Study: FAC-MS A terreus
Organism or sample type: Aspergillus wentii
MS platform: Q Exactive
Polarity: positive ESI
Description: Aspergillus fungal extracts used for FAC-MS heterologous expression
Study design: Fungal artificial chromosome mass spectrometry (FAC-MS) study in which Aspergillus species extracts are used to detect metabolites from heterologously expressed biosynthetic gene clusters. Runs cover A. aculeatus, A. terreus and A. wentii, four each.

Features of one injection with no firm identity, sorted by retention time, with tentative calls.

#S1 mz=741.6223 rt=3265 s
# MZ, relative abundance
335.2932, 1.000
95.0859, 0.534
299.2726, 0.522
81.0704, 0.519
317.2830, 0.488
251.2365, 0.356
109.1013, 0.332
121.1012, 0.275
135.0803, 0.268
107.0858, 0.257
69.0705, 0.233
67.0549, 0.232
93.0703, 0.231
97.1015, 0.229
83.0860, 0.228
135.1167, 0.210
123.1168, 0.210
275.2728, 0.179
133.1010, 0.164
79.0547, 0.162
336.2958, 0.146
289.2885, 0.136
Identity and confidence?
Low-mass fragments fit 135.1167 C10H15+, 135.0803 C9H11O+, 133.1010 C10H13+, 123.1168 C9H15+, 109.1013 C8H13+, 107.0858 C8H11+, 97.1015 C7H13+, 95.0859 C7H11+. No confident formula. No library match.

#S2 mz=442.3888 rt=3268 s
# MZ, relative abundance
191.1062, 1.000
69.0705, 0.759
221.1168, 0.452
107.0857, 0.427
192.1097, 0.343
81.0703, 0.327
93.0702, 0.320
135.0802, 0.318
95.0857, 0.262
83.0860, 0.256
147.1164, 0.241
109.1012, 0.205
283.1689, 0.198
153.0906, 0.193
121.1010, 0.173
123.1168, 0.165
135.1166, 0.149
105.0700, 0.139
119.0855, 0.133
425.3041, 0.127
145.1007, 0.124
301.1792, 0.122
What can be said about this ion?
Low-mass fragments fit 147.1164 C11H15+, 145.1007 C11H13+, 135.1166 C10H15+, 135.0802 C9H11O+, 123.1168 C9H15+, 119.0855 C9H11+, 109.1012 C8H13+, 107.0857 C8H11+, 105.0700 C8H9+, 95.0857 C7H11+, 93.0702 C7H9+. No confident formula. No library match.

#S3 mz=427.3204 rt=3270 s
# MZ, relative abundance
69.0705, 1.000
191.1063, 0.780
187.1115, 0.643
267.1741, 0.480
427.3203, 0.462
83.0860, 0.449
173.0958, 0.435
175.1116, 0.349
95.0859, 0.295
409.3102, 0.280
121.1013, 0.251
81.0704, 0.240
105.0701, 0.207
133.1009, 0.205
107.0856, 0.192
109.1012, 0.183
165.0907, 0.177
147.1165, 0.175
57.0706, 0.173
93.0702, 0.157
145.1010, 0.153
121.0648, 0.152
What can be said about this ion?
Low-mass fragments fit 147.1165 C11H15+, 145.1010 C11H13+, 133.1009 C10H13+, 121.0648 C8H9O+, 109.1012 C8H13+, 107.0856 C8H11+, 105.0701 C8H9+, 95.0859 C7H11+. No confident formula. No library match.

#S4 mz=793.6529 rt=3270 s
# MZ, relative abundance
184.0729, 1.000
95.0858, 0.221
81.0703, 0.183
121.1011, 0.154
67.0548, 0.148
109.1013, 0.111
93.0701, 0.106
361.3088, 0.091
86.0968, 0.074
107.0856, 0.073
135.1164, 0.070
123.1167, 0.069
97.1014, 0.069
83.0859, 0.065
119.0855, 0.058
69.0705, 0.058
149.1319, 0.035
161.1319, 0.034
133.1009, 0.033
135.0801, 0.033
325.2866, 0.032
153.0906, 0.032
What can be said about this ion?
Low-mass fragments fit 135.1164 C10H15+, 123.1167 C9H15+, 119.0855 C9H11+, 109.1013 C8H13+, 107.0856 C8H11+, 97.1014 C7H13+, 95.0858 C7H11+, 93.0701 C7H9+, 83.0859 C6H11+. No confident formula. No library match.

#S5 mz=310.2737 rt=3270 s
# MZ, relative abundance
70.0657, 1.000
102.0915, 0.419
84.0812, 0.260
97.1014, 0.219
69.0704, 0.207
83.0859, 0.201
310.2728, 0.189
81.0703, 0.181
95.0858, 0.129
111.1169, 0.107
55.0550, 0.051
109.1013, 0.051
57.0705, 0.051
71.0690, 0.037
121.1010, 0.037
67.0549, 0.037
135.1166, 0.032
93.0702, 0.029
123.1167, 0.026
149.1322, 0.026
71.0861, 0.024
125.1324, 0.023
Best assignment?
Low-mass fragments fit 111.1169 C8H15+, 109.1013 C8H13+, 102.0915 C5H12NO+, 97.1014 C7H13+, 95.0858 C7H11+. No confident formula. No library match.

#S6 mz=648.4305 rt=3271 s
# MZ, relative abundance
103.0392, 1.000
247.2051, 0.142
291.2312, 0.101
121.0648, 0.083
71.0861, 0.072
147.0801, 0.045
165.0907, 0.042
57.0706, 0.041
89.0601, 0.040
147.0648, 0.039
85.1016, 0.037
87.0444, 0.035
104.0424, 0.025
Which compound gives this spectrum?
Low-mass fragments fit 121.0648 C8H9O+, 103.0392 C4H7O3+. No confident formula. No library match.

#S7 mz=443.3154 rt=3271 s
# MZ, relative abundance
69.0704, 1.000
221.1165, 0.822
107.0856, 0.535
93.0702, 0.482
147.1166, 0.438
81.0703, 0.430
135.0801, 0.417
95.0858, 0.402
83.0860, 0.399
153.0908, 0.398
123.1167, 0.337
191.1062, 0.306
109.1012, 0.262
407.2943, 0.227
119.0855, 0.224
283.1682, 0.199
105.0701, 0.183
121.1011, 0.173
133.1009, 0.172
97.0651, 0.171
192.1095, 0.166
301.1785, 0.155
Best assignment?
Low-mass fragments fit 153.0908 C9H13O2+, 147.1166 C11H15+, 135.0801 C9H11O+, 133.1009 C10H13+, 123.1167 C9H15+, 119.0855 C9H11+, 109.1012 C8H13+, 107.0856 C8H11+, 105.0701 C8H9+, 97.0651 C6H9O+, 95.0858 C7H11+, 93.0702 C7H9+. No confident formula. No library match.

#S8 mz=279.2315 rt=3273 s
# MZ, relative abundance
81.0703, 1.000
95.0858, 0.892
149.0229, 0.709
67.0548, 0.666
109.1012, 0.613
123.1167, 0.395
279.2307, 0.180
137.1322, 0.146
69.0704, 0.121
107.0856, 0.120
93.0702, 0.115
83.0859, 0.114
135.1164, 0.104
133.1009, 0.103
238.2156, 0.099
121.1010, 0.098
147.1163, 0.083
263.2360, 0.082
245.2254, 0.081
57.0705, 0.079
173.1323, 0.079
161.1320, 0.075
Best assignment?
Low-mass fragments fit 161.1320 C12H17+, 147.1163 C11H15+, 137.1322 C10H17+, 135.1164 C10H15+, 133.1009 C10H13+, 123.1167 C9H15+, 109.1012 C8H13+, 107.0856 C8H11+, 95.0858 C7H11+, 93.0702 C7H9+. No confident formula. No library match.

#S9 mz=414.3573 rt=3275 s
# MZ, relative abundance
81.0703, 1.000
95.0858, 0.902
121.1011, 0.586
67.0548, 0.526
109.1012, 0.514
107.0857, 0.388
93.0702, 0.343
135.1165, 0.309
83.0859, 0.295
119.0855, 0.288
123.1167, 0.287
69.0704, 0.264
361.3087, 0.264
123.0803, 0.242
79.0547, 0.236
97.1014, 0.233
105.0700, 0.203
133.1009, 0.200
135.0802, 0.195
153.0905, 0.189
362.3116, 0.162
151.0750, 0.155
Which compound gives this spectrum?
Low-mass fragments fit 135.1165 C10H15+, 135.0802 C9H11O+, 133.1009 C10H13+, 123.1167 C9H15+, 123.0803 C8H11O+, 119.0855 C9H11+, 109.1012 C8H13+, 107.0857 C8H11+, 105.0700 C8H9+, 97.1014 C7H13+, 95.0858 C7H11+, 93.0702 C7H9+. No confident formula. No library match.

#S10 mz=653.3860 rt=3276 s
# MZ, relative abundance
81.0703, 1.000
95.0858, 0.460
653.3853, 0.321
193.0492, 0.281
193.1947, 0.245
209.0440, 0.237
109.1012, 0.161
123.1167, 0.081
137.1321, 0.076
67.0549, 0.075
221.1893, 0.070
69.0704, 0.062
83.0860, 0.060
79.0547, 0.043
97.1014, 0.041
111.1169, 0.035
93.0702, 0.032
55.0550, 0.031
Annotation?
Low-mass fragments fit 137.1321 C10H17+, 123.1167 C9H15+, 109.1012 C8H13+, 95.0858 C7H11+. No confident formula. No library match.

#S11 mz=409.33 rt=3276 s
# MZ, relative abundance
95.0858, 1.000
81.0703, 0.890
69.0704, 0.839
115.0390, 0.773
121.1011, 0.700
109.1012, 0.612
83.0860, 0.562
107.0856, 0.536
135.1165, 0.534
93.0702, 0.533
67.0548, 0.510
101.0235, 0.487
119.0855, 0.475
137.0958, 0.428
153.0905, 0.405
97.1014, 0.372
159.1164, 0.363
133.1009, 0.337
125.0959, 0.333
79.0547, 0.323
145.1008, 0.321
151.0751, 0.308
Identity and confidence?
Low-mass fragments fit 159.1164 C12H15+, 151.0751 C9H11O2+, 145.1008 C11H13+, 137.0958 C9H13O+, 135.1165 C10H15+, 133.1009 C10H13+, 125.0959 C8H13O+, 119.0855 C9H11+, 115.0390 C5H7O3+, 109.1012 C8H13+, 107.0856 C8H11+, 101.0235 C4H5O3+, 97.1014 C7H13+, 95.0858 C7H11+, 93.0702 C7H9+. No confident formula. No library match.

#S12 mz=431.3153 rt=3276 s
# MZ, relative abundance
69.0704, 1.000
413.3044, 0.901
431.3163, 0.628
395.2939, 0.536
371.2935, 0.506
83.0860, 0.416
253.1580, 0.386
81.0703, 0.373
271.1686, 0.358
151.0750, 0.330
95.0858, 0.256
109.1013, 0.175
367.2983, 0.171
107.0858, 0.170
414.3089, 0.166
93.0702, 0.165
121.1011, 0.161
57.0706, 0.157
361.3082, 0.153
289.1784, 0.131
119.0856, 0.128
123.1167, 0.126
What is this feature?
Low-mass fragments fit 123.1167 C9H15+, 119.0856 C9H11+, 109.1013 C8H13+, 107.0858 C8H11+, 95.0858 C7H11+, 93.0702 C7H9+. No confident formula. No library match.

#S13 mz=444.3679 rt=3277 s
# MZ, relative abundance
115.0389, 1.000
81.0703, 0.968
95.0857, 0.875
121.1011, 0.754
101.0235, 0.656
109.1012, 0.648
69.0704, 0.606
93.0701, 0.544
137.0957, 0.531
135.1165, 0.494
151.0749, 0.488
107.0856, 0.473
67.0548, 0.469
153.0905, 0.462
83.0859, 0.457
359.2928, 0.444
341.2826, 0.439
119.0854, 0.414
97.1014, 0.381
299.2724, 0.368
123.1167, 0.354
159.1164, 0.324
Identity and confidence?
Low-mass fragments fit 159.1164 C12H15+, 137.0957 C9H13O+, 135.1165 C10H15+, 123.1167 C9H15+, 119.0854 C9H11+, 115.0389 C5H7O3+, 109.1012 C8H13+, 107.0856 C8H11+, 101.0235 C4H5O3+, 97.1014 C7H13+, 95.0857 C7H11+, 93.0701 C7H9+. No confident formula. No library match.

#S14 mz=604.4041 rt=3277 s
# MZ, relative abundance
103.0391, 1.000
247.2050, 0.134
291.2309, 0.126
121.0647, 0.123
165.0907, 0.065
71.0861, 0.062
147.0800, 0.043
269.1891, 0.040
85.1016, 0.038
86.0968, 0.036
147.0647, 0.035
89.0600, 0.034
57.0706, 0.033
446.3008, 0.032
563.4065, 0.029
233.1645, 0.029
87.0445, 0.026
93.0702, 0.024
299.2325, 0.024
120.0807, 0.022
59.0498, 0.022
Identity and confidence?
Low-mass fragments fit 121.0647 C8H9O+, 103.0391 C4H7O3+. No confident formula. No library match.

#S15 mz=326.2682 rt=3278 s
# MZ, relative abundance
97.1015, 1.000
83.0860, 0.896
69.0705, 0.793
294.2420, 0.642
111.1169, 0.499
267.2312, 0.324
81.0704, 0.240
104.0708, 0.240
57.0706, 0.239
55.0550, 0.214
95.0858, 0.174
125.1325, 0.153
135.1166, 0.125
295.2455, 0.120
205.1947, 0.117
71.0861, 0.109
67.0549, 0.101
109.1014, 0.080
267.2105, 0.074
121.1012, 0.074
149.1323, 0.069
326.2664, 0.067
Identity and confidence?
Low-mass fragments fit 149.1323 C11H17+, 135.1166 C10H15+, 125.1325 C9H17+, 111.1169 C8H15+, 109.1014 C8H13+, 104.0708 C4H10NO2+, 97.1015 C7H13+, 95.0858 C7H11+. No confident formula. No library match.

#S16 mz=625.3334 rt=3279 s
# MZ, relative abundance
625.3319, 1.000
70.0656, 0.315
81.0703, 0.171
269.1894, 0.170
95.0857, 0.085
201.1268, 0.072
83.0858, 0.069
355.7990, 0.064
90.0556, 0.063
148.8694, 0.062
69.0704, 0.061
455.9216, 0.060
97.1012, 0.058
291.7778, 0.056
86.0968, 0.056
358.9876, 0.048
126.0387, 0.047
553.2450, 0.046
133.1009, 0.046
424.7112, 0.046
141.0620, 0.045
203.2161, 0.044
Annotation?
Low-mass fragments fit 133.1009 C10H13+, 97.1012 C7H13+, 95.0857 C7H11+, 83.0858 C6H11+. No confident formula. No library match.

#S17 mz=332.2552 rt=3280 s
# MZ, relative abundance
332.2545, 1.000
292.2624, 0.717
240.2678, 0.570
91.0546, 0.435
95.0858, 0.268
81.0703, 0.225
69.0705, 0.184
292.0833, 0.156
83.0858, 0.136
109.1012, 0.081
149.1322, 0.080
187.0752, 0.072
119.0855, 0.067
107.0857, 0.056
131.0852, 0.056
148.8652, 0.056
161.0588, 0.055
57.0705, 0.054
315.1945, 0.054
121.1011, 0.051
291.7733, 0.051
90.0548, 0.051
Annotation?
Low-mass fragments fit 149.1322 C11H17+, 131.0852 C10H11+, 119.0855 C9H11+, 109.1012 C8H13+, 107.0857 C8H11+, 95.0858 C7H11+, 90.0548 C3H8NO2+, 83.0858 C6H11+. No confident formula. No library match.

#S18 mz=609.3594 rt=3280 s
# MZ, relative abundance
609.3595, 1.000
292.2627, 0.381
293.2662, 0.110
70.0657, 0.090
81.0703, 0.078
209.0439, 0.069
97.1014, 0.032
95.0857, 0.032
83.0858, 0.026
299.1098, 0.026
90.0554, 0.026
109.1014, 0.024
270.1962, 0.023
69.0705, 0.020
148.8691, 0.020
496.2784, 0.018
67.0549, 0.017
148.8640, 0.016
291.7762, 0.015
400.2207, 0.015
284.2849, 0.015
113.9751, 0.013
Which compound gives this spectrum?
Low-mass fragments fit 109.1014 C8H13+, 97.1014 C7H13+, 95.0857 C7H11+, 83.0858 C6H11+. No confident formula. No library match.

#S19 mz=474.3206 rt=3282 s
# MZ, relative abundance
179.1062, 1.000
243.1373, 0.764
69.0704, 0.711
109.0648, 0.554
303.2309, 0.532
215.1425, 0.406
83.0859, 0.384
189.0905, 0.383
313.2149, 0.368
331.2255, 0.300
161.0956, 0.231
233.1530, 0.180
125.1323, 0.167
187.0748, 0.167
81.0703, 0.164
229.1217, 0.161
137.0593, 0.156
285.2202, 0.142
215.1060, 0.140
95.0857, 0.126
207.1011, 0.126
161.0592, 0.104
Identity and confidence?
Low-mass fragments fit 161.0956 C11H13O+, 125.1323 C9H17+, 109.0648 C7H9O+, 95.0857 C7H11+. No confident formula. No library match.

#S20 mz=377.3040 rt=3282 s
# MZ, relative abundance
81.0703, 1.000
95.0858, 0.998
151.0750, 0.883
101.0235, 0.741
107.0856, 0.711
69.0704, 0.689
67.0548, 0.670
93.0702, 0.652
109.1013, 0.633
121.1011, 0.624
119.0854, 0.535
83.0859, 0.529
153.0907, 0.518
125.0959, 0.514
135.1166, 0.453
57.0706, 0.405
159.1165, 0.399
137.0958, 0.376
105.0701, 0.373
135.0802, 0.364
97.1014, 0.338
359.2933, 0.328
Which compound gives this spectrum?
Low-mass fragments fit 159.1165 C12H15+, 153.0907 C9H13O2+, 151.0750 C9H11O2+, 137.0958 C9H13O+, 135.1166 C10H15+, 135.0802 C9H11O+, 125.0959 C8H13O+, 119.0854 C9H11+, 109.1013 C8H13+, 107.0856 C8H11+, 105.0701 C8H9+, 101.0235 C4H5O3+, 97.1014 C7H13+, 95.0858 C7H11+, 93.0702 C7H9+. No confident formula. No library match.

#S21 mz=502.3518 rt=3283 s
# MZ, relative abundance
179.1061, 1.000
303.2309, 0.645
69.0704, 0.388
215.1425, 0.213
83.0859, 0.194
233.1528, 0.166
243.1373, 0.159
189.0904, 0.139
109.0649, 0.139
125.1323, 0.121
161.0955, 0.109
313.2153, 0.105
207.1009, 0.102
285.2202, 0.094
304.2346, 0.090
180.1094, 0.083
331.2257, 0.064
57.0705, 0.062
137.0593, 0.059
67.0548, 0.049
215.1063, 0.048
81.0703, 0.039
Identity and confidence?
Low-mass fragments fit 161.0955 C11H13O+, 125.1323 C9H17+, 109.0649 C7H9O+. No confident formula. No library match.

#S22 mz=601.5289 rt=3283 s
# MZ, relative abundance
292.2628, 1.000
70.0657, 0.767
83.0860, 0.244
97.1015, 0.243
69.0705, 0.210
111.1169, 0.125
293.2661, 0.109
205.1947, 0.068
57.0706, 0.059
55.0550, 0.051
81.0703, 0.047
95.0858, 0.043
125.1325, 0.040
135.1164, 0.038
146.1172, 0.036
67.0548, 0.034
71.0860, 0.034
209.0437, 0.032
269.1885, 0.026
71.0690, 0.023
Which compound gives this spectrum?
Low-mass fragments fit 111.1169 C8H15+, 97.1015 C7H13+. No confident formula. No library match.
